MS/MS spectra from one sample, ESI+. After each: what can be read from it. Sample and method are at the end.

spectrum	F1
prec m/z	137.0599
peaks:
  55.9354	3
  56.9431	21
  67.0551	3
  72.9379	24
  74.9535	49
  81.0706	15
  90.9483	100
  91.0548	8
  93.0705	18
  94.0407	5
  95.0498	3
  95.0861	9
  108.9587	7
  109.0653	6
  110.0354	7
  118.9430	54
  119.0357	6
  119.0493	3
Reads as inorganic or metal-containing ion. (p = 0.80). Elutes at 392 s.

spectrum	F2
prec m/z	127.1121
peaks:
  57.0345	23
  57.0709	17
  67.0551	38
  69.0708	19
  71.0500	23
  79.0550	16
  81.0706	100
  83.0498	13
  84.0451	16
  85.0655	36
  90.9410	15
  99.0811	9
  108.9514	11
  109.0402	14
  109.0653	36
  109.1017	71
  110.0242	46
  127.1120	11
C8H15O+; most likely C8H14O as [M+H]+. No structure assigned. (p = 0.87). Elutes at 391 s.
Annotated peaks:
- 57.0345 = C3H5O+ (C5H10 lost)
- 57.0709 = C4H9+ (C4H6O lost)
- 67.0551 = C5H7+ (C3H8O lost)
- 69.0708 = C5H9+ (C3H6O lost)
- 71.0500 = C4H7O+ (C4H8 lost)
- 79.0550 = C6H7+ (C2H8O lost)
- 81.0706 = C6H9+ (C2H6O lost)
- 83.0498 = C5H7O+ (C3H8 lost)
- 85.0655 = C5H9O+ (C3H6 lost)
- 99.0811 = C6H11O+ (C2H4 lost)
- 109.1017 = C8H13+ (H2O lost)
- 127.1120 = C8H15O+ (precursor)

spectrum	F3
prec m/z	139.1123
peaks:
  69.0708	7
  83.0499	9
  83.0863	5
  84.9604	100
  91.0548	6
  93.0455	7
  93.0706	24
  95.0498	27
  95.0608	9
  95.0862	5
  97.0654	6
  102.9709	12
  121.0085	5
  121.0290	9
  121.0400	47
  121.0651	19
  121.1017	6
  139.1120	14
Composition C9H15O+; not identified further. Much of the strong signal is not assigned to this ion. Elutes at 394 s.

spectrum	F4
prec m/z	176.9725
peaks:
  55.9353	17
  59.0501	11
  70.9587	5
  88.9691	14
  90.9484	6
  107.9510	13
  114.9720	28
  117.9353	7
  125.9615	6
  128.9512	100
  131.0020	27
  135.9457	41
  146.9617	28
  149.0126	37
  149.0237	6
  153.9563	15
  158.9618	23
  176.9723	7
Reads as inorganic or metal-containing ion. (p = 0.80). Elutes at 393 s.

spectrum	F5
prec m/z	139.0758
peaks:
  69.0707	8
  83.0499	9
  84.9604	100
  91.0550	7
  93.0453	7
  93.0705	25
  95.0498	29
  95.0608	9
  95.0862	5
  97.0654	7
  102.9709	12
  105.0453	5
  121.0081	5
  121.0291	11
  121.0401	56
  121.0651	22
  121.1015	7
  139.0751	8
C8H11O2+; most likely C8H10O2 as [M+H]+. No structure assigned. Much of the strong signal is not assigned to this ion. Elutes at 393 s.

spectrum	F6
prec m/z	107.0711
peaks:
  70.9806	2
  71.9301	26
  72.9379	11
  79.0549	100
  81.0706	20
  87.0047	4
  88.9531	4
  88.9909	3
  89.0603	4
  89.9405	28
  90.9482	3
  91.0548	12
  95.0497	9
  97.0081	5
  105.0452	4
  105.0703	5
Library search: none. No confident formula. Elutes at 396 s.

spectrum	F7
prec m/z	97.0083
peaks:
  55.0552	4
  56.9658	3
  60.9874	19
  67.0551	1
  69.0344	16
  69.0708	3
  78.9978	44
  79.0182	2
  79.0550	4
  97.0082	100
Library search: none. No confident formula. Neutral losses: H2O to 78.9978, 2 H2O to 60.9874. Elutes at 393 s.

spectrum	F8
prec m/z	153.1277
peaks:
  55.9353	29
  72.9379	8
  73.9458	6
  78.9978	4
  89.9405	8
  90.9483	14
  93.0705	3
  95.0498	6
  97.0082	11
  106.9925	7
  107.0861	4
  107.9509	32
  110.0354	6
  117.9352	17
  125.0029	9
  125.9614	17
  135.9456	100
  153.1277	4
Composition C10H17O+; not identified further. A better scan would help confirm this. Much of the strong signal is not assigned to this ion. Elutes at 392 s.

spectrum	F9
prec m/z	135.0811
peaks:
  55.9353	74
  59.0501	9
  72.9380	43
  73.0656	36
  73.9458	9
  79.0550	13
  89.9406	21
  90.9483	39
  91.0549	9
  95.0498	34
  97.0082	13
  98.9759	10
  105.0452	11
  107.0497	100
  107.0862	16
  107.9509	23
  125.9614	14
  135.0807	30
Composition C9H11O+; not identified further. A better scan would help confirm this. Elutes at 395 s.

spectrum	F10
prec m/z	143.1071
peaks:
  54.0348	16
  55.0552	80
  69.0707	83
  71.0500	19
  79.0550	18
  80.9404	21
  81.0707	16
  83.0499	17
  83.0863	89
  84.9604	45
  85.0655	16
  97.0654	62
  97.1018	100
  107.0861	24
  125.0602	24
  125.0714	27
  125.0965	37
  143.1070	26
C8H15O2+; most likely C8H14O2 as [M+H]+. No structure assigned. (p = 0.84). Elutes at 394 s.
Annotated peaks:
- 55.0552 = C4H7+ (C4H8O2 lost)
- 69.0707 = C5H9+ (C3H6O2 lost)
- 71.0500 = C4H7O+ (C4H8O lost)
- 79.0550 = C6H7+ (C2H8O2 lost)
- 81.0707 = C6H9+ (C2H6O2 lost)
- 83.0499 = C5H7O+ (C3H8O lost)
- 83.0863 = C6H11+ (C2H4O2 lost)
- 85.0655 = C5H9O+ (C3H6O lost)
- 97.0654 = C6H9O+ (C2H6O lost)
- 97.1018 = C7H13+ (CH2O2 lost)
- 107.0861 = C8H11+ (2 H2O lost)
- 125.0965 = C8H13O+ (H2O lost)
- 143.1070 = C8H15O2+ (precursor)

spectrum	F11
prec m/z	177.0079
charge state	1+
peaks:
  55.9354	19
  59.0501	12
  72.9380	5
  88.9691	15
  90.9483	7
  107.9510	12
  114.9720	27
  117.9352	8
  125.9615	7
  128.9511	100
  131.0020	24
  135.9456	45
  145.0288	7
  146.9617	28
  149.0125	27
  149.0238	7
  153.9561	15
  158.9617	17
Reads as inorganic or metal-containing ion. (p = 0.80). Elutes at 396 s.

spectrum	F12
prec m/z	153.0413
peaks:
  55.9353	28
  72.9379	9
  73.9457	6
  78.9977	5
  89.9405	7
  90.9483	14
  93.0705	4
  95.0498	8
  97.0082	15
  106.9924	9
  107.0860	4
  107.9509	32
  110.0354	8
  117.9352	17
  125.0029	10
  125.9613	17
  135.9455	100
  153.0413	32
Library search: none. No confident formula. Fragments with one fitting formula: 110.0354 C4H4N3O+, 95.0498 C6H7O+. Elutes at 394 s.

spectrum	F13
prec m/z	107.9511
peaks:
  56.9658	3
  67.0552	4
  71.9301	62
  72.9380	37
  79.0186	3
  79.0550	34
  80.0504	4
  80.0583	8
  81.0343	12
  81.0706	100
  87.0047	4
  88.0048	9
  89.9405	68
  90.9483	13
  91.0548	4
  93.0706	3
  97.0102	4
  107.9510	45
Likely iron adduct ion: FeH4O3+. (p = 0.97). Elutes at 397 s.

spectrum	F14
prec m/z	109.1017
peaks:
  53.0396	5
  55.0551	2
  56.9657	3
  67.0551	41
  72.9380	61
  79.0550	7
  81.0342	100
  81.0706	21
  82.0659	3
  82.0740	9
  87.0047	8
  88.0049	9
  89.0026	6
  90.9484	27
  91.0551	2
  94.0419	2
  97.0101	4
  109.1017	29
Ion formula probably C8H13+. This ion alone may not settle the call. Much of the strong signal is not assigned to this ion. Elutes at 392 s.

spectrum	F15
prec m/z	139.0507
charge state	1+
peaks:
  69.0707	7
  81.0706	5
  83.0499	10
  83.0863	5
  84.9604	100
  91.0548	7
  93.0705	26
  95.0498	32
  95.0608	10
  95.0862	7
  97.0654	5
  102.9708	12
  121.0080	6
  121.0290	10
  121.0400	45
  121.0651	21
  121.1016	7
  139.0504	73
C6H7N2O2+; most likely C6H6N2O2 as [M+H]+. No structure assigned. Elutes at 395 s.

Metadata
Source given for the study: C57BL/6
Acquired on: Q-Exactive
Study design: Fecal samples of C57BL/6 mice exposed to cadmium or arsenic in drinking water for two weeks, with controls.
Method: nanoLC Q-Exactive positive DDA
Project: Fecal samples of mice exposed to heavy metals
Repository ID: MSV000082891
